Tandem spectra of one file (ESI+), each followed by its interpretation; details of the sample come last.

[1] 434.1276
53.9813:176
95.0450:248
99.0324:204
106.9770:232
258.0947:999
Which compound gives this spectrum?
Likely formula C15H25NO12 ([M+Na]+, ion C15H25NNaO12+). This ion alone may not settle the call. RT = 2.3 min.
Annotated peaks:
m/z 258.0947 C9H17NNaO6+

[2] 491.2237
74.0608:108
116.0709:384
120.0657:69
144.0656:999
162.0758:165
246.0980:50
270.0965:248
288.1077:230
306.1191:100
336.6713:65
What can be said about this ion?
Formula candidates: C21H35N2O11+ (score 0.65, explains 84%). Under C21H35N2O11+: fragment formulas: 306.1191 C12H20NO8+, 288.1077 C12H18NO7+, 270.0965 C12H16NO6+, 246.0980 C10H16NO6+, 162.0758 C6H12NO4+, 144.0656 C6H10NO3+, 120.0657 C4H10NO3+, 116.0709 C5H10NO2+, 74.0608 C3H8NO+. RT = 3.2 min

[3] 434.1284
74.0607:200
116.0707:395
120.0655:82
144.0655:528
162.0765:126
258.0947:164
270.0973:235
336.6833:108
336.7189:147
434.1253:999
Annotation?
Ion formula probably C15H25NNaO12+. This ion alone may not settle the call. RT = 2.0 min.
Annotated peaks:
m/z 74.0607 C3H8NO+
m/z 116.0707 C5H10NO2+
m/z 120.0655 C4H10NO3+
m/z 144.0655 C6H10NO3+
m/z 162.0765 C6H12NO4+
m/z 258.0947 C9H17NNaO6+
m/z 270.0973 C12H16NO6+
m/z 434.1253 C15H25NNaO12+ (precursor)

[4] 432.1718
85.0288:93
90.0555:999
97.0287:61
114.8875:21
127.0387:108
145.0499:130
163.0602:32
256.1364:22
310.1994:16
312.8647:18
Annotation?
Formula candidates: C15H30NO13+ (score 0.80, explains 82%). Under C15H30NO13+: main product ions: 145.0499 C6H9O4+, 127.0387 C6H7O3+, 97.0287 C5H5O2+, 85.0288 C4H5O2+. RT = 1.8 min

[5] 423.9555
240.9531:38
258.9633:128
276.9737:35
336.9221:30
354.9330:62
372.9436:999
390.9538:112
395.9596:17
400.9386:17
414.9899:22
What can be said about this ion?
Reads as inorganic or metal-containing ion. RT = 1.7 min

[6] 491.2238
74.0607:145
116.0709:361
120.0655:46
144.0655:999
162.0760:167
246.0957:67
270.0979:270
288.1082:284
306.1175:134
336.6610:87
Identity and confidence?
Ion formula probably C21H35N2O11+. This ion alone may not settle the call. RT = 3.3 min.
Annotated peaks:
m/z 74.0607 C3H8NO+
m/z 116.0709 C5H10NO2+
m/z 120.0655 C4H10NO3+
m/z 144.0655 C6H10NO3+
m/z 162.0760 C6H12NO4+
m/z 270.0979 C12H16NO6+
m/z 288.1082 C12H18NO7+
m/z 306.1175 C12H20NO8+

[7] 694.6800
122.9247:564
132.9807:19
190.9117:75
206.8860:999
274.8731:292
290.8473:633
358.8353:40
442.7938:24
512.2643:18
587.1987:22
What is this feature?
Reads as inorganic or metal-containing ion. RT = 1.8 min

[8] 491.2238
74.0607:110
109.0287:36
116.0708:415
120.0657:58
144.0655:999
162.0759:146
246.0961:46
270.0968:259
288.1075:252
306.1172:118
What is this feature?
Formula candidates: C21H35N2O11+ (score 0.64, explains 84%). Under C21H35N2O11+: fragments: 306.1172 C12H20NO8+, 288.1075 C12H18NO7+, 270.0968 C12H16NO6+, 162.0759 C6H12NO4+, 144.0655 C6H10NO3+, 120.0657 C4H10NO3+, 116.0708 C5H10NO2+, 74.0607 C3H8NO+. RT = 3.2 min

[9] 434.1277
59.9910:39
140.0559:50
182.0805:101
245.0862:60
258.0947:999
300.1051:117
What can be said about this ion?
Precursor loses C6H8O6 to 258.0947. Formula candidates: C21H24NO7S+ (score 0.41, explains 100%); C17H24NO12+ (score 0.20, explains 92%); C15H25NNaO12+ (score 0.18, explains 92%). RT = 2.2 min

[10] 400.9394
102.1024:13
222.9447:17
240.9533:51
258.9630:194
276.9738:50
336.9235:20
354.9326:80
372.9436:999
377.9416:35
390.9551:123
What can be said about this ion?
Reads as inorganic or metal-containing ion. RT = 1.7 min

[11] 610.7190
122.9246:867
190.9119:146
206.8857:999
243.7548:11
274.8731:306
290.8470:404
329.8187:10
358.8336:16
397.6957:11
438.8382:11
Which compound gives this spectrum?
Reads as inorganic or metal-containing ion. RT = 1.8 min

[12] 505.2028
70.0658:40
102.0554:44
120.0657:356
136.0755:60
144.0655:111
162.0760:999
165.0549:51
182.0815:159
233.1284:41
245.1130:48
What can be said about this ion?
Ion formula probably C21H33N2O12+. RT = 1.9 min.
Annotated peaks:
m/z 70.0658 C4H8N+
m/z 102.0554 C4H8NO2+
m/z 120.0657 C4H10NO3+
m/z 136.0755 C8H10NO+
m/z 144.0655 C6H10NO3+
m/z 162.0760 C6H12NO4+
m/z 165.0549 C9H9O3+
m/z 182.0815 C9H12NO3+
m/z 233.1284 C13H17N2O2+
m/z 245.1130 C10H17N2O5+

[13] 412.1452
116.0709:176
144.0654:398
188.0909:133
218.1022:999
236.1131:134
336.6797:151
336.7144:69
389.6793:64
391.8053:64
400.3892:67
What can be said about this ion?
Likely formula C15H25NO12 ([M+H]+, ion C15H26NO12+). RT = 2.3 min.
Annotated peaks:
m/z 116.0709 C5H10NO2+
m/z 144.0654 C6H10NO3+
m/z 188.0909 C8H14NO4+
m/z 218.1022 C9H16NO5+
m/z 236.1131 C9H18NO6+

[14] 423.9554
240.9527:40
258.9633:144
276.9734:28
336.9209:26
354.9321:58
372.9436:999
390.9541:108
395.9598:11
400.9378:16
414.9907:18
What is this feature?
Reads as inorganic or metal-containing ion. RT = 1.7 min

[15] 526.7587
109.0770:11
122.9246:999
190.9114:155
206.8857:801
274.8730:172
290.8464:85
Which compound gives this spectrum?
Reads as inorganic or metal-containing ion. RT = 1.8 min

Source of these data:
Organism: Atriplex canescens
MS platform: Orbitrap Fusion
Sample: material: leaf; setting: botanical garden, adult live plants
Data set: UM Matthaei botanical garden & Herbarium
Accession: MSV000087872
